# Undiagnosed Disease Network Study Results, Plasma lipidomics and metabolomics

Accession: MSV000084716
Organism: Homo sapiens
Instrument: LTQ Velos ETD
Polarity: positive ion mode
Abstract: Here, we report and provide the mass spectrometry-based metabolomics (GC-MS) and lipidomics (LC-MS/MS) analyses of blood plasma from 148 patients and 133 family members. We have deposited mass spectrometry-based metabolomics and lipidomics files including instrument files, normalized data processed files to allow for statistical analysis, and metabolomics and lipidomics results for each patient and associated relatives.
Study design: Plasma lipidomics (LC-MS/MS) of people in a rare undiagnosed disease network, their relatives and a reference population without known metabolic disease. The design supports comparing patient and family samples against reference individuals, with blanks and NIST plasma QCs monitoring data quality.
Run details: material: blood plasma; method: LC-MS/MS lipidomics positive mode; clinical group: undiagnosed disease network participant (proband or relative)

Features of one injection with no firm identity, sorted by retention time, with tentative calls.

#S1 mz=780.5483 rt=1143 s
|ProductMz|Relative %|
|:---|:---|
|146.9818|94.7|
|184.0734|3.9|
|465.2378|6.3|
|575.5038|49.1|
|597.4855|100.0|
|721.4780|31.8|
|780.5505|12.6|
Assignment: C42H80NNaO8P+; most likely C42H80NO8P as [M+Na]+. No structure assigned. Class: Glycerophospholipids. Confidence 0.83.
Peak formulas, by exact mass: m/z 146.9818 C2H5NaO4P+ | m/z 465.2378 C23H39NaO6P+ | m/z 575.5038 C37H67O4+ | m/z 721.4780 C39H71NaO8P+ (loss of C3H9N) | m/z 780.5505 C42H80NNaO8P+ precursor

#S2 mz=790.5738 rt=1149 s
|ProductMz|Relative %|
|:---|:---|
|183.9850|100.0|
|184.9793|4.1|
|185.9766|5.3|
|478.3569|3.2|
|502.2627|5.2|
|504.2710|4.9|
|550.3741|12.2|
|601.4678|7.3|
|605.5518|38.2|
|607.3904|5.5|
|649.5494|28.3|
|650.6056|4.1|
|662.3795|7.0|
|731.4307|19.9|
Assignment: Best ion formula, uncertain: C46H81NO7P+. Some main peaks are unassigned, so the spectrum may be mixed.

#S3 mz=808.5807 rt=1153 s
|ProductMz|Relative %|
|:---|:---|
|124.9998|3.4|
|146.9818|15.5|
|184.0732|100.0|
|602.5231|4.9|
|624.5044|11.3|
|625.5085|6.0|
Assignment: Tentatively the lipid PC 38:5 (C46H82NO8P, [M+H]+). Confidence 0.56.
Peak formulas, by exact mass: m/z 184.0732 C5H15NO4P+

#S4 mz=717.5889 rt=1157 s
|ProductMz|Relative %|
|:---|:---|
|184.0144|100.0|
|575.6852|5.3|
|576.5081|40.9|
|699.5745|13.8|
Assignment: Best ion formula, uncertain: C40H82N2O6P+. This scan alone may not settle the call.

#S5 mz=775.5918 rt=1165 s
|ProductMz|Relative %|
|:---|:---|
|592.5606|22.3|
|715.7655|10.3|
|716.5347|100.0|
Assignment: Probably PC 34:2, C42H80NO8P, as [M+NH4]+. This scan alone may not settle the call. Confidence 0.72.

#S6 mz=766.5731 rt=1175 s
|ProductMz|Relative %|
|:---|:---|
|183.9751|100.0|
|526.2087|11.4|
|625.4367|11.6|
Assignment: Best ion formula, uncertain: C44H81NO7P+.

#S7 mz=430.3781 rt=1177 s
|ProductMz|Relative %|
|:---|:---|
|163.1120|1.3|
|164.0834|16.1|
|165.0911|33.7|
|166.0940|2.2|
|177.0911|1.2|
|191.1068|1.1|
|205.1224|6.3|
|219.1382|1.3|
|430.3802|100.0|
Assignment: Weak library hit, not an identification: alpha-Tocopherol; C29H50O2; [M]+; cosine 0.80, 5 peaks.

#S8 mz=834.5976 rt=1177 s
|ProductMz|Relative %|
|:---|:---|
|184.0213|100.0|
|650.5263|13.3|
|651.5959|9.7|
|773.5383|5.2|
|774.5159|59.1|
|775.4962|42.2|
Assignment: Best ion formula, uncertain: C48H85NO8P+. This scan alone may not settle the call.

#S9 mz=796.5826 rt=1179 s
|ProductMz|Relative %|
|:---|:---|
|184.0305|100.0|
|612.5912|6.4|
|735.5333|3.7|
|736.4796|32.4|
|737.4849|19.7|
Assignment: C45H83NO8P+; most likely C45H82NO8P as [M+H]+. No structure assigned. Confidence 0.85.
Peak formulas, by exact mass: m/z 612.5912 C38H78NO4+ (loss of C7H5O4P)

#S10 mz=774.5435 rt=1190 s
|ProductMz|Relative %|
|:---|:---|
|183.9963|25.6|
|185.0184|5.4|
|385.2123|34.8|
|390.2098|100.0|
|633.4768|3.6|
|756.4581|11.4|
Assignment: Best ion formula, uncertain: C45H77NO7P+. This scan alone may not settle the call. Confidence 0.78.
Peak formulas, by exact mass: m/z 385.2123 C20H34O5P+

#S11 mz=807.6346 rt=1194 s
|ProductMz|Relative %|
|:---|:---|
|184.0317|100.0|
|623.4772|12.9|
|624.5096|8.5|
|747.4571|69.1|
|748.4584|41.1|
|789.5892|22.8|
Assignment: Best ion formula, uncertain: C47H88N2O6P+. This scan alone may not settle the call. Some main peaks are unassigned, so the spectrum may be mixed.

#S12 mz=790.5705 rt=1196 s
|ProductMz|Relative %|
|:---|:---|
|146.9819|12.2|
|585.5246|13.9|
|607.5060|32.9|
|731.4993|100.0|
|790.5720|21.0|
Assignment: C44H82NNaO7P+; most likely C44H82NO7P as [M+Na]+. No structure assigned. Confidence 0.75.
Peak formulas, by exact mass: m/z 146.9819 C2H5NaO4P+ | m/z 585.5246 C39H69O3+ | m/z 731.4993 C41H73NaO7P+ (loss of C3H9N) | m/z 790.5720 C44H82NNaO7P+ precursor

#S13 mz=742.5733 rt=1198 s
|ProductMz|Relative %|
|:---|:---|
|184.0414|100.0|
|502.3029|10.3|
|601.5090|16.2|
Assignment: Best ion formula, uncertain: C42H81NO7P+. This scan alone may not settle the call. Some main peaks are unassigned, so the spectrum may be mixed.

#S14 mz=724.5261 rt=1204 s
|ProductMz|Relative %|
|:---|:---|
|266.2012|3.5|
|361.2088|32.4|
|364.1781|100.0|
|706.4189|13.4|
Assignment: Best ion formula, uncertain: C41H75NO7P+. This scan alone may not settle the call.

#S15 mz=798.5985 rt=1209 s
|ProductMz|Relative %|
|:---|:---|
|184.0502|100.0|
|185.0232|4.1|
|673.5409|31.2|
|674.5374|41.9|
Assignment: The ion is C45H85NO8P+. This scan alone may not settle the call. Confidence 0.91.

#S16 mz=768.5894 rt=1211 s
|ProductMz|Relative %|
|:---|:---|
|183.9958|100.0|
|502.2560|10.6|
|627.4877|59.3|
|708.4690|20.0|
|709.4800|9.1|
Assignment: Best ion formula, uncertain: C44H83NO7P+. This scan alone may not settle the call.

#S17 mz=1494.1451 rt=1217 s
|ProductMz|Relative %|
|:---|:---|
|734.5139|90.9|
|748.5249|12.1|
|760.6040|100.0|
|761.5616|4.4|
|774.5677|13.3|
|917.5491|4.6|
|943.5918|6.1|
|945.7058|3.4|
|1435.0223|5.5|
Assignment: Best ion formula, uncertain: C80H164N2NaO16P2+. This ion alone may not settle the call. Some main peaks are unassigned, so the spectrum may be mixed.

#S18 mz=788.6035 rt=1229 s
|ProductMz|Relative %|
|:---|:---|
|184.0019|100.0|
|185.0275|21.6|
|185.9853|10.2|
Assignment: Best ion formula, uncertain: C44H85NO8P+. What was isolated is the M+2 isotope of that ion.

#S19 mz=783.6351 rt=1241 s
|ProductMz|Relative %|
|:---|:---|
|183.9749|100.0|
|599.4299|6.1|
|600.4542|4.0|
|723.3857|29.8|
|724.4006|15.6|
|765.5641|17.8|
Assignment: Best ion formula, uncertain: C45H88N2O6P+. This scan alone may not settle the call.

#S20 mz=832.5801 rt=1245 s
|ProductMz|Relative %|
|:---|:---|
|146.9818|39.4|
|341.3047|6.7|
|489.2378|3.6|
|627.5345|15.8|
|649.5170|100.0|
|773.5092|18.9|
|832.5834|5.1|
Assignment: Tentatively the lipid PC 38:4 (C46H84NO8P, [M+Na]+). Confidence 0.50.
Peak formulas, by exact mass: m/z 146.9818 C2H5NaO4P+ | m/z 341.3047 C21H41O3+ | m/z 773.5092 C43H75NaO8P+ (loss of C3H9N) | m/z 832.5834 C46H84NNaO8P+ precursor

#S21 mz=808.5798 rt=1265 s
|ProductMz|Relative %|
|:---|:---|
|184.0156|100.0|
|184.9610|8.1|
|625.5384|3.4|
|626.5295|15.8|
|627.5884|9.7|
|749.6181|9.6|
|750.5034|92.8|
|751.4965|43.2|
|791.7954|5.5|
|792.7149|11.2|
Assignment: Best ion formula, uncertain: C44H84NNaO8P+. Class: Glycerophospholipids. This scan alone may not settle the call. Confidence 0.75.
Peak formulas, by exact mass: m/z 184.9610 C4H3NaO5P+ | m/z 750.5034 C40H74NNaO8P+ (loss of C4H10)

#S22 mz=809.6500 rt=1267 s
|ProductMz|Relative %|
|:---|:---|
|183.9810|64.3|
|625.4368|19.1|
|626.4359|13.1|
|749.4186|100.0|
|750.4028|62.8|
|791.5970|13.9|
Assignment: Best ion formula, uncertain: C47H90N2O6P+. This scan alone may not settle the call. Some main peaks are unassigned, so the spectrum may be mixed.
